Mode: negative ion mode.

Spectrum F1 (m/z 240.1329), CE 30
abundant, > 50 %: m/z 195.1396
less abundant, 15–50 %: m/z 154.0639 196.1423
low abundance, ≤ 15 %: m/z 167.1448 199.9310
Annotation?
C13H19O4-; most likely C13H20O4 as [M-H]-. No structure assigned. The selected precursor is its M+1 isotope peak. Eluted at 5.1 min.

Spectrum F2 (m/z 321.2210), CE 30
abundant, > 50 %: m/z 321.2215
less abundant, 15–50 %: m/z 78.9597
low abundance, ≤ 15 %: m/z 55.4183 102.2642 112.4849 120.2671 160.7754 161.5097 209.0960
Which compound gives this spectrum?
C16H34O4P-; most likely C16H35O4P as [M-H]-. No structure assigned. Eluted at 5.2 min.

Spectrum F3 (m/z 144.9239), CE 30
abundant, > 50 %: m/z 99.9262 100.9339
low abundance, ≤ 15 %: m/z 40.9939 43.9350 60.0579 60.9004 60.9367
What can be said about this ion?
Likely inorganic or metal-containing ion. This scan alone may not settle the call. Eluted at 5.0 min.

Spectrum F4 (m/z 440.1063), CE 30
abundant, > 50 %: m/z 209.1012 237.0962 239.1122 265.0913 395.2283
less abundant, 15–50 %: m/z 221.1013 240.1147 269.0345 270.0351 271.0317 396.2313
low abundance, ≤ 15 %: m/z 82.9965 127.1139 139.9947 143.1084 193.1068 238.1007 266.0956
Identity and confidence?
No annotation. Eluted at 6.3 min.

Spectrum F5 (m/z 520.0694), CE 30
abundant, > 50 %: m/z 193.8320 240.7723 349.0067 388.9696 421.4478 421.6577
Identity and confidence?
Likely inorganic or metal-containing ion. Eluted at 5.6 min.

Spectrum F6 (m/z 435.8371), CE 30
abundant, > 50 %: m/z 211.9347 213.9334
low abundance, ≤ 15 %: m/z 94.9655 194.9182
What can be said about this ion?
Likely inorganic or metal-containing ion. Eluted at 5.7 min.

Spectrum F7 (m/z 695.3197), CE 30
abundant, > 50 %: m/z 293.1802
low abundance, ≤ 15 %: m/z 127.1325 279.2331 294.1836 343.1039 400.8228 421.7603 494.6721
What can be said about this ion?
Candidate ion formulas, none certain: C37H47N2O11- (70% of fragment height). Eluted at 5.7 min.

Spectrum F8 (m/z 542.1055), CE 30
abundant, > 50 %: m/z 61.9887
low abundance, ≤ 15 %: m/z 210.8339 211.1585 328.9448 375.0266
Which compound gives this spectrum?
Not annotated. Eluted at 5.5 min.

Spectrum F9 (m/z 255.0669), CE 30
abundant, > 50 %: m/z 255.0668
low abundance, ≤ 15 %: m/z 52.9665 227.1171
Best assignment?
Best ion formula, uncertain: C15H11O4-. Another ion of the same compound would help confirm this. The spectrum may be mixed. Eluted at 5.5 min.

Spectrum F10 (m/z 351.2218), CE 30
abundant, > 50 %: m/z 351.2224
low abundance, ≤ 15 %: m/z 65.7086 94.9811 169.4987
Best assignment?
Best ion formula, uncertain: C17H35O5S-. Another ion of the same compound would help confirm this. Eluted at 5.5 min.
Peak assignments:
  94.9811 CH3O3S-
  351.2224 precursor

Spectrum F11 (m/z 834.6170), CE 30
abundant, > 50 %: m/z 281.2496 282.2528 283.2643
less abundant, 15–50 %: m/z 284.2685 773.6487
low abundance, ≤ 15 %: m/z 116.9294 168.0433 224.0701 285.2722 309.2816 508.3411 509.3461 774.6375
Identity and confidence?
Likely the lipid PC 36:1 (C44H86NO8P, [M+HCOO]-). The selected precursor is its M+2 isotope peak. Eluted at 6.2 min.

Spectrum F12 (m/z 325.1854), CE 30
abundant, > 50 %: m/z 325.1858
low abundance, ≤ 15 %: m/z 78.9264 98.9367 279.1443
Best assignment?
Best ion formula, uncertain: C18H29O3S-. Eluted at 5.6 min.

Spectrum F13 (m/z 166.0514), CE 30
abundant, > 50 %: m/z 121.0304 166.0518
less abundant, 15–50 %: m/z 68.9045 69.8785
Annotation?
C8H8NO3-; most likely C8H9NO3 as [M-H]-. No structure assigned. Eluted at 5.3 min.
Peak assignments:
  121.0304 C7H5O2- (CH3NO lost)
  166.0518 precursor

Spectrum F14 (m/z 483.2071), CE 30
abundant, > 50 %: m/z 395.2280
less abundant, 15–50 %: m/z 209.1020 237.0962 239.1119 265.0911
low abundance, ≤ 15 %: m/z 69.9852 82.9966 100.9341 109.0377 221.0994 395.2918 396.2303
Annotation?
Candidate ion formulas, none certain: C24H35O8S- (72% of fragment height). Top candidate: [M-H]- of C24H36O8S. If C24H35O8S-: fragment formulas: 395.2280 C22H35O4S-, 265.0911 C14H17O3S-, 239.1119 C13H19O2S-, 237.0962 C13H17O2S-, 209.1020 C12H17OS-, 82.9966 C4H3S-. Eluted at 6.2 min.

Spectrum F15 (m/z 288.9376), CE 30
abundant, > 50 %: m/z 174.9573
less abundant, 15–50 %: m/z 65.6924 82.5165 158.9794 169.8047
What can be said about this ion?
Likely inorganic or metal-containing ion. This scan alone may not settle the call. Eluted at 5.0 min.

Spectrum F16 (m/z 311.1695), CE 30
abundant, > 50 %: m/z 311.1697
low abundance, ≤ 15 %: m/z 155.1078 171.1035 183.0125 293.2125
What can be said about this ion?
Best ion formula, uncertain: C17H27O3S-. Eluted at 5.5 min.
Peak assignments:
  155.1078 C9H15O2-
  171.1035 C9H15O3-
  183.0125 C8H7O3S-
  311.1697 precursor
Possible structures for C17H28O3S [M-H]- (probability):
  4-undecylbenzenesulfonic acid, CCCCCCCCCCCc1ccc(S(=O)(=O)O)cc1 (0.22)
  something else (0.78)

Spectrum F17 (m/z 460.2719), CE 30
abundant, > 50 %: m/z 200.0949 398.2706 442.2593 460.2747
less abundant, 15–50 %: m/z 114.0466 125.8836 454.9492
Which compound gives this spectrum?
Best ion formula, uncertain: C26H38NO6-. Eluted at 5.2 min.

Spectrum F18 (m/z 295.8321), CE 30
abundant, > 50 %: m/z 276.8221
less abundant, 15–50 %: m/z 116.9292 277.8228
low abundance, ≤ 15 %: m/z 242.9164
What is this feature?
Likely inorganic or metal-containing ion. Eluted at 5.1 min.

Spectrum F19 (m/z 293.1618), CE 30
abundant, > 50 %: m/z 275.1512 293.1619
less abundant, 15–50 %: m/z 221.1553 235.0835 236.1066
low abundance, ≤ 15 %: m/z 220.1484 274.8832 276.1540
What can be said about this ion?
Mass differences fit H2O to 275.1512. Candidate ion formulas, none certain: C14H21N4O3- (86% of fragment height). Eluted at 6.0 min.

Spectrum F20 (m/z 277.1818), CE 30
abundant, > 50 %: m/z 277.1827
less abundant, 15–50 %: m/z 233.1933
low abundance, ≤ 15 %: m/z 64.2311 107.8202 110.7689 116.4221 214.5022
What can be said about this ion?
Ion formula C17H25O3-; adduct and structure open. This scan alone may not settle the call. Eluted at 5.3 min.

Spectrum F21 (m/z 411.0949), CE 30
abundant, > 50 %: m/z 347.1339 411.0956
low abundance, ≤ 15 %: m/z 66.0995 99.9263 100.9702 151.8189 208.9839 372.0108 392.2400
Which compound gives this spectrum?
Candidate ion formulas, none certain: C20H16FN4O3S- (48% of fragment height); C22H20ClN2O2S- (48% of fragment height). Top candidate: [M-H]- of C20H17FN4O3S. If C20H16FN4O3S-: fragment formulas: 347.1339 C20H16FN4O-, 100.9702 C3HO2S-. Eluted at 5.5 min.

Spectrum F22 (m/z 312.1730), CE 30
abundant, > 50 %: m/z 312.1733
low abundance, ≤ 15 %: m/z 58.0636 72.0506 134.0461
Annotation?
Best ion formula, uncertain: C16H27NO3P-. Possibly formed in the source. Eluted at 5.6 min.

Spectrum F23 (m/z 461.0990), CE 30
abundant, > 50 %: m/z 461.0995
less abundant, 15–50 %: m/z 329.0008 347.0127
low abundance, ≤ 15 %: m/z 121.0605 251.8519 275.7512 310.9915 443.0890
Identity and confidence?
Mass differences fit H2O to 443.0890. Eluted at 6.0 min.

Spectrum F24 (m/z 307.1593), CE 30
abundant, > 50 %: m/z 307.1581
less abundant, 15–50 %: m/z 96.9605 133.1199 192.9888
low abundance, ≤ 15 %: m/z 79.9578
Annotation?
Best ion formula, uncertain: C14H27O5S-. Eluted at 5.3 min.
Peak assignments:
  96.9605 HO4S-
  307.1581 precursor
Possible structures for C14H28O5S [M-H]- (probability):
  1-(2-hydroxycyclopropyl)undecan-2-yl hydrogen sulfate, CCCCCCCCCC(CC1CC1O)OS(=O)(=O)O (0.13)
  13-oxotetradecan-5-yl hydrogen sulfate, CCCCC(CCCCCCCC(C)=O)OS(=O)(=O)O (0.04)
  Acetic acid, sulfo-, 1-dodecyl ester, CCCCCCCCCCCCOC(=O)CS(=O)(=O)O (0.03)
  something else (0.80)

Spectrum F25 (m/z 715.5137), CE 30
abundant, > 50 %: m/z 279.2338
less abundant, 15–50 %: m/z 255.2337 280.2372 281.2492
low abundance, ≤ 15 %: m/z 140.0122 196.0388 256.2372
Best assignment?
[M-H]- of PE 34:2, C39H74NO8P. The selected precursor is its M+1 isotope peak. Eluted at 6.3 min.

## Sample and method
Mass spectrometer: Thermo Orbitrap Exploris 120
Group: thermophile
Material: sterilized milk culture
Treatment: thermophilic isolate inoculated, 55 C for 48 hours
Method: negative ion mode
Strain: isolate DR1
Run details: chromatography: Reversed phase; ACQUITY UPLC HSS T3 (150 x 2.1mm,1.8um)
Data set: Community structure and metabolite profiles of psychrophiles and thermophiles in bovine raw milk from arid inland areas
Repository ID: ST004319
